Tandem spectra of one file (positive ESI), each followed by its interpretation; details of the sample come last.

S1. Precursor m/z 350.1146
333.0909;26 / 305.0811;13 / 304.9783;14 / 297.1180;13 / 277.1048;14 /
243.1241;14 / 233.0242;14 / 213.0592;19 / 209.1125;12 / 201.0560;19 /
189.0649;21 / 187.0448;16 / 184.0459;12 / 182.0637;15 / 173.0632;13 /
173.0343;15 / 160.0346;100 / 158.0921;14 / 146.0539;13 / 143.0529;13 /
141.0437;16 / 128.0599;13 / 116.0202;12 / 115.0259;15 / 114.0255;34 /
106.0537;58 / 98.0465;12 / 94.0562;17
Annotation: Ranked ion formulas (unconfirmed): C16H20N3O4S+ (87% of fragment height). Retention time: 244 s.

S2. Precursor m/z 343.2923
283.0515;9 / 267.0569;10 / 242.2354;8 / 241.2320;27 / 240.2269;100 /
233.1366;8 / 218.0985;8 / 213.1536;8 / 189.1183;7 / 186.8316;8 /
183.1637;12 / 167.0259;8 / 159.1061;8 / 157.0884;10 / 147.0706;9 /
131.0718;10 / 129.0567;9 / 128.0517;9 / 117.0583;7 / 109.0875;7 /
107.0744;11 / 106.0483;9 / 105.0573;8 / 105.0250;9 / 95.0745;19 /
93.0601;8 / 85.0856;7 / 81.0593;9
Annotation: Tentative composition C19H39N2O3+. A better scan would help confirm this. Some main peaks are unassigned, so the spectrum may be mixed. Retention time: 305 s.

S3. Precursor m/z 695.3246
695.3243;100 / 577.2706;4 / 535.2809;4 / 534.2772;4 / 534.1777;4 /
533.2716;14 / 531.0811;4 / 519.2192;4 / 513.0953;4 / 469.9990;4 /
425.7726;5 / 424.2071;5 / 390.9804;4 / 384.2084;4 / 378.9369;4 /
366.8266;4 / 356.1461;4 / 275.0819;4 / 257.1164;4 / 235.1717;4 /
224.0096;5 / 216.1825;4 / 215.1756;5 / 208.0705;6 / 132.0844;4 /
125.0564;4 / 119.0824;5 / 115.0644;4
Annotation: Tentative composition C33H52NaO14+. Retention time: 318 s.

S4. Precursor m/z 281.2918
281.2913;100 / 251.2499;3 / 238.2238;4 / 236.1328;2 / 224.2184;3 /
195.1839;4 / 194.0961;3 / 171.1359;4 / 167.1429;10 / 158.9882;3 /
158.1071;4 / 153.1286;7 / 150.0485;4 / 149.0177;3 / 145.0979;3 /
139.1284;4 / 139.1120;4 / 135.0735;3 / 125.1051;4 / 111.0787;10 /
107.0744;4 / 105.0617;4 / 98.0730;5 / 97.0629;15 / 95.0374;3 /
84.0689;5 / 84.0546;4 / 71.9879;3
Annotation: No confident match or formula. Retention time: 364 s.

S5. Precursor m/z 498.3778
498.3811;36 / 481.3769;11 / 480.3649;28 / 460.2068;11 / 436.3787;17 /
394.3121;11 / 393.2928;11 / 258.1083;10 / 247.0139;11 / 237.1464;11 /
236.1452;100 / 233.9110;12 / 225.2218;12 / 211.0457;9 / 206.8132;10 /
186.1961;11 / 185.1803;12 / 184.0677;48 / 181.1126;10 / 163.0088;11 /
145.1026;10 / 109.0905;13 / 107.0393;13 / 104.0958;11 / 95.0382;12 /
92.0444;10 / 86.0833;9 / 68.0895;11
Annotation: Tentative composition C28H52NO6+. Retention time: 386 s.

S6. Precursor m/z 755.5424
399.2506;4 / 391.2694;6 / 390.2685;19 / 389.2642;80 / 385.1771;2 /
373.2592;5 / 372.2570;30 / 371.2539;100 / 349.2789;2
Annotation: Tentative composition C44H76NaO8+. Retention time: 417 s.
Peaks:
  371.2539 C22H36NaO3+
  389.2642 C22H38NaO4+

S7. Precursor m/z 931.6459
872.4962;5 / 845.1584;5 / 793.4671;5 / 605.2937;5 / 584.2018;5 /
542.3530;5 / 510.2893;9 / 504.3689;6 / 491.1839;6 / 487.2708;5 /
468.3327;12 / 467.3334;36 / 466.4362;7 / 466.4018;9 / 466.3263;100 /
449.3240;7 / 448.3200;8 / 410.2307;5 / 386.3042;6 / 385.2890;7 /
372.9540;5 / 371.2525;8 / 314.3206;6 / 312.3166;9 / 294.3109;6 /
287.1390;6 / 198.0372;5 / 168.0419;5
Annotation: A weak lead: LPE O-18:1, C23H48NO6P, [2M+H]+. This ion alone may not settle the call. Retention time: 421 s.
Peaks:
  168.0419 C4H11NO4P+
  386.3042 C25H40NO2+
  605.2937 C24H51N2O11P2+

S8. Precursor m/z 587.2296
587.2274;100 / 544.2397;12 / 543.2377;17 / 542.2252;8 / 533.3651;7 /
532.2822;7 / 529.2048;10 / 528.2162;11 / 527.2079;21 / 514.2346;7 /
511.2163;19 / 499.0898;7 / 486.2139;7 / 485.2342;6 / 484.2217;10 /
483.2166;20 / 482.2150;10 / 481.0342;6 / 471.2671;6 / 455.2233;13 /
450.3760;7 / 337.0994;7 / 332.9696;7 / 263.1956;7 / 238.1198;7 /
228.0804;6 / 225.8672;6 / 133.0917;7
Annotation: Precursor loses CO2 to 543.2377, C2H4O2 to 527.2079. Retention time: 435 s.

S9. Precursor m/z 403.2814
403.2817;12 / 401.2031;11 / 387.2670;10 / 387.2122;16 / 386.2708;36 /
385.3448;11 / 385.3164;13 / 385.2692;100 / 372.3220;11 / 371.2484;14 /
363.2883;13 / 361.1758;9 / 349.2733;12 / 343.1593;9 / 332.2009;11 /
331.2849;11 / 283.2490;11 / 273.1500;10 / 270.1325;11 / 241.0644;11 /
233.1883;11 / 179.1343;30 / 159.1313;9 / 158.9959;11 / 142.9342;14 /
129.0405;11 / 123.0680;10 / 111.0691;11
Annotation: Precursor loses H2O to 385.2692. Retention time: 473 s.

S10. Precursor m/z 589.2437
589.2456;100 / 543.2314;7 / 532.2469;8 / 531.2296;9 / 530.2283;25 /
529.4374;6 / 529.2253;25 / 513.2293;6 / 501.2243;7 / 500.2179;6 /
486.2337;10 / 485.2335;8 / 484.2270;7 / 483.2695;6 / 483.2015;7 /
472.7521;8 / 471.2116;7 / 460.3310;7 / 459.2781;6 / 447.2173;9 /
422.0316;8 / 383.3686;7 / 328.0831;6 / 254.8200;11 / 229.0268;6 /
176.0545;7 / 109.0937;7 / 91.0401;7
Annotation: Precursor loses C2H4O2 to 529.2253. Retention time: 489 s.

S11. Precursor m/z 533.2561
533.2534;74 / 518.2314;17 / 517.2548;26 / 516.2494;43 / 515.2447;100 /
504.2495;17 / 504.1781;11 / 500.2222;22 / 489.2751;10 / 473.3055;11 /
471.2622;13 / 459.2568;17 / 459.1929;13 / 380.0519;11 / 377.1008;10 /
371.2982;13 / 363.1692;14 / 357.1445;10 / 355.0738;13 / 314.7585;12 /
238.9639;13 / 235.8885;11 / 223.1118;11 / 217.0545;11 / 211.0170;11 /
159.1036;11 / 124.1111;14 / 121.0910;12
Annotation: Precursor loses H2O to 515.2447, C2H2O3 to 459.2568. Retention time: 489 s.

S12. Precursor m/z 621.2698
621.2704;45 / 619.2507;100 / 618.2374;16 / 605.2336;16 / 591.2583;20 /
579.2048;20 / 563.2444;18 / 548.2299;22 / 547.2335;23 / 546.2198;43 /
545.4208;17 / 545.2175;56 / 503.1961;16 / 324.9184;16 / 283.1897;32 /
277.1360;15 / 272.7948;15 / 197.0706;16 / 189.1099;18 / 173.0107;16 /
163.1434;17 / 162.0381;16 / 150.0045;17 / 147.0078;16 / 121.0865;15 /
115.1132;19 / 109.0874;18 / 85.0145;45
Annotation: Precursor loses CH2O to 591.2583. Fragments with one fitting formula: 163.1434 C7H19N2O2+, 121.0865 C5H13O3+. Retention time: 491 s.

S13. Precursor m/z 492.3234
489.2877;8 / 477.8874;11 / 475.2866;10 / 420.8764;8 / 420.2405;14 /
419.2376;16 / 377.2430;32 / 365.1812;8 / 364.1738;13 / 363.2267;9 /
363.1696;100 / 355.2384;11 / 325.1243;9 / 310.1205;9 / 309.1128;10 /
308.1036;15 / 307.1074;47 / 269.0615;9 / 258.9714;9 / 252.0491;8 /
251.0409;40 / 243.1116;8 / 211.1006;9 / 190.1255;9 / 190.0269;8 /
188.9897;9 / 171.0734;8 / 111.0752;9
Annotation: Tentative composition C30H42N3O3+. A better scan would help confirm this. Retention time: 496 s.
Peaks:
  243.1116 C14H15N2O2+
  307.1074 C18H15N2O3+
  308.1036 C17H14N3O3+
  310.1205 C17H16N3O3+
  355.2384 C22H31N2O2+
  363.1696 C22H23N2O3+

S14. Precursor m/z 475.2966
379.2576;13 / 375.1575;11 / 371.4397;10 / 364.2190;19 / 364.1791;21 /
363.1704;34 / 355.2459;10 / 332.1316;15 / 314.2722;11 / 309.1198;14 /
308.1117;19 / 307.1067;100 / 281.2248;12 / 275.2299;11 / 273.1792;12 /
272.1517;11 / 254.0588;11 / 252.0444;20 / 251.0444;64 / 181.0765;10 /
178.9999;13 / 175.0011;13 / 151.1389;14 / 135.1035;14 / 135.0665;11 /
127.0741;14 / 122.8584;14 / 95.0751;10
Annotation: Tentative composition C28H44O4P+. A better scan would help confirm this. Retention time: 496 s.

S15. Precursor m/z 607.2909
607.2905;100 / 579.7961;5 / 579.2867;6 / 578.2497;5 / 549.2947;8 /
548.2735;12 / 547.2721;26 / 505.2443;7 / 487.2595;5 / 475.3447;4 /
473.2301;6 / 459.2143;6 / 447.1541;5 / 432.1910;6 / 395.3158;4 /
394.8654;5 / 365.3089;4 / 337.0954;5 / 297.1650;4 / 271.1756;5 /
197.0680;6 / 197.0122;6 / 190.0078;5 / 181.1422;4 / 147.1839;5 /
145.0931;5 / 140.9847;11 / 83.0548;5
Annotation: Precursor loses C2H4O2 to 547.2721. Retention time: 529 s.

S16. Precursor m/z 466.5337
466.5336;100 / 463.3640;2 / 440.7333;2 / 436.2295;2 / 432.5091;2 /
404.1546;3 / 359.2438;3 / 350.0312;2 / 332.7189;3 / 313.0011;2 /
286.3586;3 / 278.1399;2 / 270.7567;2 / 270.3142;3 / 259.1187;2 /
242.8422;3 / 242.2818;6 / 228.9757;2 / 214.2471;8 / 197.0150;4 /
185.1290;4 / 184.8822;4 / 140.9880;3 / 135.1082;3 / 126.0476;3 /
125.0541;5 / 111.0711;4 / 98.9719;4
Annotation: Tentative composition C32H68N+. Retention time: 555 s.

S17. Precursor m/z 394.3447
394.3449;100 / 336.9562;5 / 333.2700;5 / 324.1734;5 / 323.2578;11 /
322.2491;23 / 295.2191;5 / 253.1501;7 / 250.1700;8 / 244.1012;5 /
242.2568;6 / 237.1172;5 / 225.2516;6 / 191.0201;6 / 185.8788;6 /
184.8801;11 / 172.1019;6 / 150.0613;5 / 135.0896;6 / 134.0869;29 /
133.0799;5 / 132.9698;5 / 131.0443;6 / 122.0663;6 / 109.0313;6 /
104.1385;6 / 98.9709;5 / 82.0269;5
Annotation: Tentative composition C28H44N+. A better scan would help confirm this. Retention time: 586 s.

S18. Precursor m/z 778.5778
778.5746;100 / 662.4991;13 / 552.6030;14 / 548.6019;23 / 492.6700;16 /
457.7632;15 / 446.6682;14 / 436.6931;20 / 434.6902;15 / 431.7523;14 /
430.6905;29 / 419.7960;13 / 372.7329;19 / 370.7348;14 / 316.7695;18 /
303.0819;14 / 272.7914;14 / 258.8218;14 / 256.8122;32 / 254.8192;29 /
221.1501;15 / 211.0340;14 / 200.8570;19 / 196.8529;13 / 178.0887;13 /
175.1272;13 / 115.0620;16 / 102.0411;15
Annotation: Tentative composition C43H81NNaO9+. This ion alone may not settle the call. Some main peaks are unassigned, so the spectrum may be mixed. Retention time: 621 s.

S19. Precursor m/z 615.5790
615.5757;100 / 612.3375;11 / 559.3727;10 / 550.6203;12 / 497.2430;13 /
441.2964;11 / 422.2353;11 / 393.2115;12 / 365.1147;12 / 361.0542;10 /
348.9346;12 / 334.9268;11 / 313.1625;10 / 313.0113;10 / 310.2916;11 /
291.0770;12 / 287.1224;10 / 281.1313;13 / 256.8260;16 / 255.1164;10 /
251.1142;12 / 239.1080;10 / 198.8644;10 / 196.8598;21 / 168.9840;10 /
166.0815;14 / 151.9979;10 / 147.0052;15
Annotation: Tentative composition C38H76N2NaO2+. This ion alone may not settle the call. Some main peaks are unassigned, so the spectrum may be mixed. Retention time: 627 s.

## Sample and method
Sample origin: Porites
Acquired on: maXis
Study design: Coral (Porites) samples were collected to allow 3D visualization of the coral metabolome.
Run details: material: coral tissue
Project: 3D Coral Metabolomics
